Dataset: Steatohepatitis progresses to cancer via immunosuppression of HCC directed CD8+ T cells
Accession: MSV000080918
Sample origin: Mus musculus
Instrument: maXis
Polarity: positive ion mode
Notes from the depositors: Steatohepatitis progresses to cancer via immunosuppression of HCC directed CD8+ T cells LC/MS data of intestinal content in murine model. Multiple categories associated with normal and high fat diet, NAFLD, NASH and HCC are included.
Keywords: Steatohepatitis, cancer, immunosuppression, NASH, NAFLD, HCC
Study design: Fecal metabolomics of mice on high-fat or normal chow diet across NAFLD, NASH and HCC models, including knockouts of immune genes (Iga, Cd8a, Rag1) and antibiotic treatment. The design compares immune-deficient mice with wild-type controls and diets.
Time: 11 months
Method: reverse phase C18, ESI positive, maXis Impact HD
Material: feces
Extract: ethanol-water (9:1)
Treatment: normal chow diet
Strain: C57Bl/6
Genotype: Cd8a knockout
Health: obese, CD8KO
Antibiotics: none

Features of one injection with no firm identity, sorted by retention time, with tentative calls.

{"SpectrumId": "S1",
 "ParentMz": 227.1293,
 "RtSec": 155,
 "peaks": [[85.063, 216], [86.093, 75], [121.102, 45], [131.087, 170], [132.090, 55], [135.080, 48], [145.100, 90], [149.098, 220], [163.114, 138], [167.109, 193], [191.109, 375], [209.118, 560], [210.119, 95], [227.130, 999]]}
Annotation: [M+H]+ of C12H18O4; probably 12-hydroxyjasmonic acid, O=C(O)CC1CCC(=O)C1CC=CCCO or a near isomer. Estimated probability 0.70.
Possible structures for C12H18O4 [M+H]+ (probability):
  12-hydroxyjasmonic acid, O=C(O)CC1CCC(=O)C1CC=CCCO: 46%
  4'-hydroxyjasmonic acid, CC(O)C=CCC1C(=O)CCC1CC(=O)O: 3%
  other: 51%
Peaks:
  85.063 C5H9O+
  121.102 C9H13+
  131.087 C10H11+
  135.080 C9H11O+
  145.100 C11H13+
  149.098 C10H13O+
  163.114 C11H15O+
  167.109 C10H15O2+
  191.109 C12H15O2+
  209.118 C12H17O3+
  227.130 C12H19O4+ (precursor)

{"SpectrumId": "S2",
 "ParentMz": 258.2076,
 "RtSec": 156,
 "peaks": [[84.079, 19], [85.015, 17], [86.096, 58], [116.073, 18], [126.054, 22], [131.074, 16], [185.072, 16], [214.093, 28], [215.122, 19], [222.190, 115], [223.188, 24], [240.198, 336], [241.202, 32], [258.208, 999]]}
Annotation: Ion formula probably C14H28NO3+. Estimated probability 0.59.
Peaks:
  86.096 C5H12N+
  116.073 C5H10NO2+
  240.198 C14H26NO2+
  258.208 C14H28NO3+ (precursor)

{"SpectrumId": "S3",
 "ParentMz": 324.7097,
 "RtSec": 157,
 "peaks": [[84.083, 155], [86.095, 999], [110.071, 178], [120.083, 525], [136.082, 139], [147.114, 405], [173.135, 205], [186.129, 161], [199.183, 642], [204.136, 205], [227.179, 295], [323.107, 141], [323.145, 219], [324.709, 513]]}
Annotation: Low-mass fragments fit 86.095 C5H12N+.

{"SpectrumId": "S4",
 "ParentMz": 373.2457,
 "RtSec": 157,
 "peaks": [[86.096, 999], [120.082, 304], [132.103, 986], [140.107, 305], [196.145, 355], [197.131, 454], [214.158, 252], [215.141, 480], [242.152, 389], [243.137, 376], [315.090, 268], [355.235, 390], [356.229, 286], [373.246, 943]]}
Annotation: Ion formula probably C17H33N4O5+. A better scan would help confirm this. Estimated probability 0.78.
Peaks:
  86.096 C5H12N+
  120.082 C8H10N+
  132.103 C6H14NO2+
  140.107 C8H14NO+
  196.145 C10H18N3O+
  215.141 C10H19N2O3+
  242.152 C11H20N3O3+
  355.235 C17H31N4O4+
  373.246 C17H33N4O5+ (precursor)

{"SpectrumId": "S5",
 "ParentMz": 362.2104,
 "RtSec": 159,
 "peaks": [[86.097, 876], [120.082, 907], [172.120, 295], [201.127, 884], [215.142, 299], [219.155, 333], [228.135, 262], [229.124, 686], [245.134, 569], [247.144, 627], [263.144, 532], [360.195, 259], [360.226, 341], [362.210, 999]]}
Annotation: Ion C19H28N3O4+, likely [M+H]+ of C19H27N3O4; structure open. A better scan would help confirm this. Estimated probability 0.91.
Peaks:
  86.097 C5H12N+
  120.082 C8H10N+
  215.142 C10H19N2O3+
  228.135 C10H18N3O3+
  229.124 C15H17O2+
  247.144 C14H19N2O2+
  362.210 C19H28N3O4+ (precursor)

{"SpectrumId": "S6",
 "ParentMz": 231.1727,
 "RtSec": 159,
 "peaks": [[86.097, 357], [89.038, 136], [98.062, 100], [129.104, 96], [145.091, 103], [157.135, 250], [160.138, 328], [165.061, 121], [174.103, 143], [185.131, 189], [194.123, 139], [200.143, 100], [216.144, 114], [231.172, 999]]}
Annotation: Ion formula probably C11H23N2O3+. Estimated probability 0.57.
Peaks:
  86.097 C5H12N+
  89.038 C7H5+
  98.062 C5H8NO+
  129.104 C6H13N2O+
  157.135 C8H17N2O+
  185.131 C9H17N2O2+
  231.172 C11H23N2O3+ (precursor)

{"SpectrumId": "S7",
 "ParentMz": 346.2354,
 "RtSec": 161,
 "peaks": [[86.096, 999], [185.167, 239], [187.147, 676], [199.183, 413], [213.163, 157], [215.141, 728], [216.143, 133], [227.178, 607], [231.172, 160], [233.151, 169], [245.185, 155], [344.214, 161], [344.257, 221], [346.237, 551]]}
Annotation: Tentatively Ile-Thr-Leu, CCC(C)C(N)C(=O)NC(C(=O)NC(CC(C)C)C(=O)O)C(C)O or a related isomer (C16H31N3O5, [M+H]+). Likely class: Polypeptides. Estimated probability 0.50.
Peaks:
  86.096 C5H12N+
  185.167 C10H21N2O+
  187.147 C9H19N2O2+
  199.183 C11H23N2O+
  213.163 C11H21N2O2+
  215.141 C10H19N2O3+
  227.178 C12H23N2O2+
  231.172 C11H23N2O3+
  233.151 C10H21N2O4+
  245.185 C12H25N2O3+
  346.237 C16H32N3O5+ (precursor)

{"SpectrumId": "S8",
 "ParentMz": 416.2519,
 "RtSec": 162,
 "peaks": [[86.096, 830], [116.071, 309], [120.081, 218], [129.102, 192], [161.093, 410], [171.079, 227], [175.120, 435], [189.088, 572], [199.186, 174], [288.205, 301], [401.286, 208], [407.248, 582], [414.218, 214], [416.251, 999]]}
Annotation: Low-mass fragments fit 116.071 C5H10NO2+, 86.096 C5H12N+.

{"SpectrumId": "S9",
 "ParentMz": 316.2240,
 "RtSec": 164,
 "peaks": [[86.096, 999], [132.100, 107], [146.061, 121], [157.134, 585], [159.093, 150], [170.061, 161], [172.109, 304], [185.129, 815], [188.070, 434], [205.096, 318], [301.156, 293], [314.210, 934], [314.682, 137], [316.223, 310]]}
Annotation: Ion C15H30N3O4+, likely [M+H]+ of C15H29N3O4; structure open. A better scan would help confirm this. Estimated probability 0.71.
Possible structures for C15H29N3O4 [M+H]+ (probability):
  Leu-Ala-Leu, CC(C)CC(N)C(=O)NC(C)C(=O)NC(CC(C)C)C(=O)O: 12%
  Ala-Ile-Ile, CCC(C)C(NC(=O)C(NC(=O)C(C)N)C(C)CC)C(=O)O: 6%
  Ala-Leu-Leu, CC(C)CC(NC(=O)C(CC(C)C)NC(=O)C(C)N)C(=O)O: 5%
  Ile-Ala-Ile, CCC(C)C(N)C(=O)NC(C)C(=O)NC(C(=O)O)C(C)CC: 4%
  Ala-Ile-Leu, CCC(C)C(NC(=O)C(C)N)C(=O)NC(CC(C)C)C(=O)O: 4%
  other: 69%
Peaks:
  86.096 C5H12N+
  146.061 C9H8NO+
  157.134 C8H17N2O+
  159.093 C10H11N2+
  170.061 C11H8NO+
  172.109 C7H14N3O2+
  185.129 C9H17N2O2+
  316.223 C15H30N3O4+ (precursor)

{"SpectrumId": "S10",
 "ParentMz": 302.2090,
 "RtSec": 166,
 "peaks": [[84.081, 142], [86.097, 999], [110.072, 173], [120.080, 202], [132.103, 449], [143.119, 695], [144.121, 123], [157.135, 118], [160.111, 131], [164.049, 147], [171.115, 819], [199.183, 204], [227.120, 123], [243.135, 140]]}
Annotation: Ion formula probably C14H28N3O4+. Estimated probability 0.57.
Possible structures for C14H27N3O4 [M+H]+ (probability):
  Gly-Ile-Leu, CCC(C)C(NC(=O)CN)C(=O)NC(CC(C)C)C(=O)O: 10%
  Gly-Leu-Leu, CC(C)CC(NC(=O)C(CC(C)C)NC(=O)CN)C(=O)O: 9%
  Gly-Leu-Ile, CCC(C)C(NC(=O)C(CC(C)C)NC(=O)CN)C(=O)O: 9%
  Gly-Ile-Ile, CCC(C)C(NC(=O)C(NC(=O)CN)C(C)CC)C(=O)O: 9%
  CC(C)CC(N)C(=O)NCC(=O)NC(CC(C)C)C(=O)O: 4%
  other: 59%
Peaks:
  84.081 C5H10N+
  86.097 C5H12N+
  110.072 C5H8N3+
  120.080 C8H10N+
  132.103 C6H14NO2+
  143.119 C7H15N2O+
  157.135 C8H17N2O+
  171.115 C8H15N2O2+
  199.183 C11H23N2O+
  243.135 C11H19N2O4+

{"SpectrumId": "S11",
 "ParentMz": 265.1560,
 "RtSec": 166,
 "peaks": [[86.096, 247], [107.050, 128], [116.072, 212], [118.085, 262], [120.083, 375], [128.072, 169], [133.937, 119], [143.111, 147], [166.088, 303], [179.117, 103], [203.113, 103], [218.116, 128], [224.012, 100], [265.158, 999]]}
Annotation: Ion C14H21N2O3+, likely [M+H]+ of C14H20N2O3; structure open. A better scan would help confirm this. Estimated probability 0.77.
Possible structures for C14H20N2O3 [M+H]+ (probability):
  2-(5-aminopentanoylamino)-3-phenylpropanoic acid, NCCCCC(=O)NC(Cc1ccccc1)C(=O)O: 15%
  2-(4-aminopentanoylamino)-3-phenylpropanoic acid, CC(N)CCC(=O)NC(Cc1ccccc1)C(=O)O: 7%
  other: 78%
Peaks:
  86.096 C5H12N+
  107.050 C7H7O+
  116.072 C5H10NO2+
  118.085 C5H12NO2+
  120.083 C8H10N+
  128.072 C6H10NO2+
  166.088 C9H12NO2+
  179.117 C10H15N2O+
  218.116 C13H16NO2+
  265.158 C14H21N2O3+ (precursor)

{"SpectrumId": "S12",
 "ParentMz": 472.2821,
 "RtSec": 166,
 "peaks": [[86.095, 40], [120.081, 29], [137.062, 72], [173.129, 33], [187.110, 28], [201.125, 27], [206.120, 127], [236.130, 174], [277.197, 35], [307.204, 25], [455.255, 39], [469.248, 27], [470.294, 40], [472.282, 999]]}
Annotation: Mass differences fit NH3 to 455.255. Low-mass fragments fit 86.095 C5H12N+. Formula candidates: C26H38N3O5+ (score 0.45, explains 79%).

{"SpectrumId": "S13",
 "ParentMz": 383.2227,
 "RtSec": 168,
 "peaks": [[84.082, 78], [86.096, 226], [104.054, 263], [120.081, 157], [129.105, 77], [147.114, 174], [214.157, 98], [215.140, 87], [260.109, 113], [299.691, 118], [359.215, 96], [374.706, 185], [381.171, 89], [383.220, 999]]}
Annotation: Low-mass fragments fit 129.105 C6H13N2O+, 86.096 C5H12N+, 84.082 C5H10N+.

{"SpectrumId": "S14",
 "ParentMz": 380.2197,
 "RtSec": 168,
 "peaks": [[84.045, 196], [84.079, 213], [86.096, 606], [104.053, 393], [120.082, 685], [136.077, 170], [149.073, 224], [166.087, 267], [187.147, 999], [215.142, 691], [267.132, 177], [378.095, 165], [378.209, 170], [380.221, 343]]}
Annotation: Ion C19H30N3O5+, likely [M+H]+ of C19H29N3O5; structure open. Estimated probability 0.74.
Possible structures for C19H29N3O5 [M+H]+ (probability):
  Thr-Ile-Phe, CCC(C)C(NC(=O)C(N)C(C)O)C(=O)NC(Cc1ccccc1)C(=O)O: 14%
  Thr-Leu-Phe, CC(C)CC(NC(=O)C(N)C(C)O)C(=O)NC(Cc1ccccc1)C(=O)O: 13%
  Ile-Thr-Phe, CCC(C)C(N)C(=O)NC(C(=O)NC(Cc1ccccc1)C(=O)O)C(C)O: 7%
  Leu-Thr-Phe, CC(C)CC(N)C(=O)NC(C(=O)NC(Cc1ccccc1)C(=O)O)C(C)O: 5%
  CCC(C)C(NC(=O)C(O)CCN)C(=O)NC(Cc1ccccc1)C(=O)O: 5%
  other: 56%
Peaks:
  84.045 C4H6NO+
  86.096 C5H12N+
  120.082 C8H10N+
  136.077 C8H10NO+
  149.073 C8H9N2O+
  166.087 C9H12NO2+
  187.147 C9H19N2O2+
  215.142 C10H19N2O3+
  380.221 C19H30N3O5+ (precursor)

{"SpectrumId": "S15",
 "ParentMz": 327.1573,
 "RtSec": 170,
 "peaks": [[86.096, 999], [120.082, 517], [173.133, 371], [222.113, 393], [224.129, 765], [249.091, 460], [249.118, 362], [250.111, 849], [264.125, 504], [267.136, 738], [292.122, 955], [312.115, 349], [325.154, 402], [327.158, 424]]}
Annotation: Composition C15H23N2O6+; not identified further. A better scan would help confirm this. Estimated probability 0.95.
Peaks:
  86.096 C5H12N+
  120.082 C8H10N+
  173.133 C13H17+
  222.113 C12H16NO3+
  224.129 C12H18NO3+
  249.091 C12H13N2O4+
  250.111 C13H16NO4+
  264.125 C14H18NO4+
  267.136 C13H19N2O4+
  292.122 C15H18NO5+
  327.158 C15H23N2O6+ (precursor)

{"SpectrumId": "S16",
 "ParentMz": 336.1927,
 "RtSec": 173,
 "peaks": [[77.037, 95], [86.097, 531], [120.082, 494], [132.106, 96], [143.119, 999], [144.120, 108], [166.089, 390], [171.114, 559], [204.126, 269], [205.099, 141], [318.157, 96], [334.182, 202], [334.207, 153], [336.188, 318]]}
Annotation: Tentatively Gly-Leu-Phe, CC(C)CC(NC(=O)CN)C(=O)NC(Cc1ccccc1)C(=O)O or a related isomer (C17H25N3O4, [M+H]+). Estimated probability 0.51.
Possible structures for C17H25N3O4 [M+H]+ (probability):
  Gly-Ile-Phe, CCC(C)C(NC(=O)CN)C(=O)NC(Cc1ccccc1)C(=O)O: 22%
  Gly-Leu-Phe, CC(C)CC(NC(=O)CN)C(=O)NC(Cc1ccccc1)C(=O)O: 19%
  other: 59%
Peaks:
  86.097 C5H12N+
  120.082 C8H10N+
  143.119 C7H15N2O+
  166.089 C9H12NO2+
  171.114 C8H15N2O2+
  204.126 C9H18NO4+
  205.099 C11H13N2O2+

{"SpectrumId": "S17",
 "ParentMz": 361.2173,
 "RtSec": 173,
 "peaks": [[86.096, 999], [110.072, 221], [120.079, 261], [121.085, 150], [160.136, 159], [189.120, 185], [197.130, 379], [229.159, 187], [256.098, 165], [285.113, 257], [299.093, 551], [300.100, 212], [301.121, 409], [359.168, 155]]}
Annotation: Low-mass fragments fit 121.085 C5H13O3+, 86.096 C5H12N+.

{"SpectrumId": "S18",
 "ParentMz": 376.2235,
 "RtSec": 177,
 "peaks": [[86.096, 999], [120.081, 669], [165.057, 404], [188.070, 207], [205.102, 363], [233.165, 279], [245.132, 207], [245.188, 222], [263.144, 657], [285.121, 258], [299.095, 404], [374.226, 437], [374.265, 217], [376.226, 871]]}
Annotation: Composition C20H30N3O4+; not identified further. A better scan would help confirm this. Estimated probability 0.93.
Possible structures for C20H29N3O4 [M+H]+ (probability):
  Ile-Phe-Pro, CCC(C)C(N)C(=O)NC(Cc1ccccc1)C(=O)N1CCCC1C(=O)O: 17%
  Phe-Pro-Ile, CCC(C)C(NC(=O)C1CCCN1C(=O)C(N)Cc1ccccc1)C(=O)O: 7%
  Leu-Phe-Pro, CC(C)CC(N)C(=O)NC(Cc1ccccc1)C(=O)N1CCCC1C(=O)O: 5%
  Leu-Pro-Phe, CC(C)CC(N)C(=O)N1CCCC1C(=O)NC(Cc1ccccc1)C(=O)O: 4%
  Ile-Pro-Phe, CCC(C)C(N)C(=O)N1CCCC1C(=O)NC(Cc1ccccc1)C(=O)O: 3%
  other: 64%
Peaks:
  86.096 C5H12N+
  120.081 C8H10N+
  165.057 C9H9O3+
  188.070 C11H10NO2+
  205.102 C16H13+
  233.165 C14H21N2O+
  245.188 C12H25N2O3+
  376.226 C20H30N3O4+ (precursor)

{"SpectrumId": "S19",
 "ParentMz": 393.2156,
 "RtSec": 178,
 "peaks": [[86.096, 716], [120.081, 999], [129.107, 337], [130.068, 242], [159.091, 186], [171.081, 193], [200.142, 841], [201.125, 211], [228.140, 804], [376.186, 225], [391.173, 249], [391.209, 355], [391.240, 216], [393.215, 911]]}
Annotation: Ion formula probably C19H29N4O5+. A better scan would help confirm this. Estimated probability 0.80.
Peaks:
  86.096 C5H12N+
  120.081 C8H10N+
  130.068 C9H8N+
  171.081 C12H11O+
  201.125 C9H17N2O3+
  228.140 C15H18NO+
  376.186 C19H26N3O5+
  393.215 C19H29N4O5+ (precursor)

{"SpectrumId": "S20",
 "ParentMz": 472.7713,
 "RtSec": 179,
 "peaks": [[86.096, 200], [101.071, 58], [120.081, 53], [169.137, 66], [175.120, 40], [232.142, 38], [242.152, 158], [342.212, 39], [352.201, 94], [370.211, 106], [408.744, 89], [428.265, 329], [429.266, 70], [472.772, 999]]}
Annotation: Low-mass fragments fit 101.071 C4H9N2O+, 86.096 C5H12N+.

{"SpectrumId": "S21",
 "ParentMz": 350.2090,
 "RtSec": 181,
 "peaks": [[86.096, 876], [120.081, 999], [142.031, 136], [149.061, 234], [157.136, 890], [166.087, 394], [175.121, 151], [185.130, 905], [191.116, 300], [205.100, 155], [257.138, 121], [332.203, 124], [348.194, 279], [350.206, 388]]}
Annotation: Ion formula probably C18H28N3O4+. Estimated probability 0.61.
Possible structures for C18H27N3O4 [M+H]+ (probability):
  Ala-Leu-Phe, CC(C)CC(NC(=O)C(C)N)C(=O)NC(Cc1ccccc1)C(=O)O: 14%
  Leu-Ala-Phe, CC(C)CC(N)C(=O)NC(C)C(=O)NC(Cc1ccccc1)C(=O)O: 10%
  Ala-Ile-Phe, CCC(C)C(NC(=O)C(C)N)C(=O)NC(Cc1ccccc1)C(=O)O: 9%
  Ile-Ala-Phe, CCC(C)C(N)C(=O)NC(C)C(=O)NC(Cc1ccccc1)C(=O)O: 6%
  Ala-Phe-Leu, CC(C)CC(NC(=O)C(Cc1ccccc1)NC(=O)C(C)N)C(=O)O: 4%
  other: 57%
Peaks:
  86.096 C5H12N+
  120.081 C8H10N+
  149.061 C9H9O2+
  157.136 C8H17N2O+
  166.087 C9H12NO2+
  185.130 C9H17N2O2+
  332.203 C18H26N3O3+
  350.206 C18H28N3O4+ (precursor)

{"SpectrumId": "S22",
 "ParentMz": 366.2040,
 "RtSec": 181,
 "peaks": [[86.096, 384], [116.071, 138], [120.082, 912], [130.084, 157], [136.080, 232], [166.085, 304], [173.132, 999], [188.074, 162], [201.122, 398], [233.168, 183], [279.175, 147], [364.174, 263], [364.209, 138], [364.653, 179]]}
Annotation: Ion formula probably C18H28N3O5+. Estimated probability 0.59.
Possible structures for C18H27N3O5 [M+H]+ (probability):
  Ser-Leu-Phe, CC(C)CC(NC(=O)C(N)CO)C(=O)NC(Cc1ccccc1)C(=O)O: 20%
  Ser-Ile-Phe, CCC(C)C(NC(=O)C(N)CO)C(=O)NC(Cc1ccccc1)C(=O)O: 13%
  Leu-Ser-Phe, CC(C)CC(N)C(=O)NC(CO)C(=O)NC(Cc1ccccc1)C(=O)O: 12%
  other: 55%
Peaks:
  86.096 C5H12N+
  116.071 C5H10NO2+
  120.082 C8H10N+
  173.132 C13H17+
  201.122 C9H17N2O3+
  233.168 C14H21N2O+

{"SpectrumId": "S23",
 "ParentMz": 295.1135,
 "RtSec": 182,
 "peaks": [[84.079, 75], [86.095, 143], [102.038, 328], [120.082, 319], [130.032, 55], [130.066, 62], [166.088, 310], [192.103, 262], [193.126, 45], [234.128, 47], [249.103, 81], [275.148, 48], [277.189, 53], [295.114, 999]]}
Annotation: Ion C14H19N2O3S+, likely [M+H]+ of C14H18N2O3S; structure open. A better scan would help confirm this. Estimated probability 0.71.
Peaks:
  86.095 C5H12N+
  102.038 C4H8NS+
  120.082 C8H10N+
  130.032 C5H8NOS+
  130.066 C9H8N+
  166.088 C9H12NO2+
  192.103 C11H14NO2+
  295.114 C14H19N2O3S+ (precursor)

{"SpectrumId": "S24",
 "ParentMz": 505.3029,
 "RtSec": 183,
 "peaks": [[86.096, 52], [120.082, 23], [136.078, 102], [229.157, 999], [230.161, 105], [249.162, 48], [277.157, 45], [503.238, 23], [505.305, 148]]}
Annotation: Tentatively CCC(C)C(NC(=O)C1CCCN1C(=O)C(NC(=O)C(N)Cc1ccc(O)cc1)C(C)CC)C(=O)O or a related isomer (C26H40N4O6, [M+H]+). Likely class: Polypeptides. Estimated probability 0.53.
Possible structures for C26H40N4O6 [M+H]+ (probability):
  CCC(C)C(NC(=O)C1CCCN1C(=O)C(NC(=O)C(N)Cc1ccc(O)cc1)C(C)CC)C(=O)O: 38%
  CCC(C)C(NC(=O)C1CCCN1C(=O)C(CC(C)C)NC(=O)C(N)Cc1ccc(O)cc1)C(=O)O (in silico): 3%
  CCC(C)C(NC(=O)C(N)Cc1ccc(O)cc1)C(=O)N1CCCC1C(=O)NC(CC(C)C)C(=O)O (in silico): 3%
  other: 56%
Peaks:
  86.096 C5H12N+
  136.078 C8H10NO+
  229.157 C11H21N2O3+
  249.162 C14H21N2O2+
  505.305 C26H41N4O6+ (precursor)

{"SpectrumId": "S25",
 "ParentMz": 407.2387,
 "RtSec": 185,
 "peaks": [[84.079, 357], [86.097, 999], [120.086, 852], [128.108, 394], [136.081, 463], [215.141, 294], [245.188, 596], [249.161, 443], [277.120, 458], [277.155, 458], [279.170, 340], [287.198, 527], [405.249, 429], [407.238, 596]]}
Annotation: Mass differences fit C6H10O5 to 245.188. Low-mass fragments fit 86.097 C5H12N+, 84.079 C5H10N+.

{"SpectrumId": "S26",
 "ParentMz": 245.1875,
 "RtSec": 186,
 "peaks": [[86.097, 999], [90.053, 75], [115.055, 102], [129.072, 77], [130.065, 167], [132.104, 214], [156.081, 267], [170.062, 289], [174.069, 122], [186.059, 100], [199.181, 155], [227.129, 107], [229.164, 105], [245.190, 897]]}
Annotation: Ion C12H25N2O3+, likely [M+H]+ of C12H24N2O3; structure open. Likely class: Carboxylic acids and derivatives. Estimated probability 0.86.
Possible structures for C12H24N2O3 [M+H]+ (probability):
  Leucylleucine, CC(C)CC(N)C(=O)NC(CC(C)C)C(=O)O: 10%
  H-Leu-Ile-OH, CCC(C)C(NC(=O)C(N)CC(C)C)C(=O)O: 6%
  other: 84%
Peaks:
  86.097 C5H12N+
  115.055 C9H7+
  129.072 C10H9+
  130.065 C9H8N+
  132.104 C6H14NO2+
  199.181 C11H23N2O+
  245.190 C12H25N2O3+ (precursor)

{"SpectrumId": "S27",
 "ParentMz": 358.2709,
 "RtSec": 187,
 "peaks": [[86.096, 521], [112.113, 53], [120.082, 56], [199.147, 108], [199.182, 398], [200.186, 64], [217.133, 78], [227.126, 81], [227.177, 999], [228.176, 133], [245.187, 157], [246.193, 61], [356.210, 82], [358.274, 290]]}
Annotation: Ion C18H36N3O4+, likely [M+H]+ of C18H35N3O4; structure open. Estimated probability 0.95.
Possible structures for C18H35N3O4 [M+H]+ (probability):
  Leu-leu-leu, CC(C)CC(N)C(=O)NC(CC(C)C)C(=O)NC(CC(C)C)C(=O)O: 14%
  Ile-Ile-Ile, CCC(C)C(N)C(=O)NC(C(=O)NC(C(=O)O)C(C)CC)C(C)CC: 4%
  Ile-Leu-Leu, CCC(C)C(N)C(=O)NC(CC(C)C)C(=O)NC(CC(C)C)C(=O)O: 3%
  Leu-Ile-Leu, CCC(C)C(NC(=O)C(N)CC(C)C)C(=O)NC(CC(C)C)C(=O)O: 3%
  other: 76%
Peaks:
  86.096 C5H12N+
  112.113 C7H14N+
  120.082 C8H10N+
  199.147 C10H19N2O2+
  199.182 C11H23N2O+
  227.177 C12H23N2O2+
  228.176 C16H22N+
  245.187 C12H25N2O3+
  358.274 C18H36N3O4+ (precursor)

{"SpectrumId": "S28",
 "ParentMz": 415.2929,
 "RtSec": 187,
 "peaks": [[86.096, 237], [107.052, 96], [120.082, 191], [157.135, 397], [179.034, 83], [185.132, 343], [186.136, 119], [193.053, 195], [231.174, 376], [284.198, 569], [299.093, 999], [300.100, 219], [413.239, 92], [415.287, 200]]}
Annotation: Ion C20H39N4O5+, likely [M+H]+ of C20H38N4O5; structure open. A better scan would help confirm this. Estimated probability 0.83.
Peaks:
  86.096 C5H12N+
  120.082 C8H10N+
  157.135 C8H17N2O+
  185.132 C14H17+
  231.174 C11H23N2O3+
  284.198 C14H26N3O3+

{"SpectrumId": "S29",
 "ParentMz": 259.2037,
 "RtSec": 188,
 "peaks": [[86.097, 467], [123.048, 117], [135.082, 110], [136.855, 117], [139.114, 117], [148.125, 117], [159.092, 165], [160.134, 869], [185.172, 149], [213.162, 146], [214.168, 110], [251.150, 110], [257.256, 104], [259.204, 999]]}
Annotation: Ion C13H27N2O3+, likely [M+H]+ of C13H26N2O3; structure open. Likely class: Carboxylic acids and derivatives. A better scan would help confirm this. Estimated probability 0.86.
Possible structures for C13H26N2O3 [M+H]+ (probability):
  Leu-leu-ome, COC(=O)C(CC(C)C)NC(=O)C(N)CC(C)C: 14%
  CCC(C)C(NC(=O)C(N)CC(C)C)C(=O)OC (in silico): 4%
  methyl 2-(3-isopentylureido)-3-methylpentanoate, CCC(C)C(NC(=O)NCCC(C)C)C(=O)OC: 3%
  other: 79%
Peaks:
  86.097 C5H12N+
  135.082 C9H11O+
  139.114 C9H15O+
  160.134 C8H18NO2+
  213.162 C11H21N2O2+
  259.204 C13H27N2O3+ (precursor)
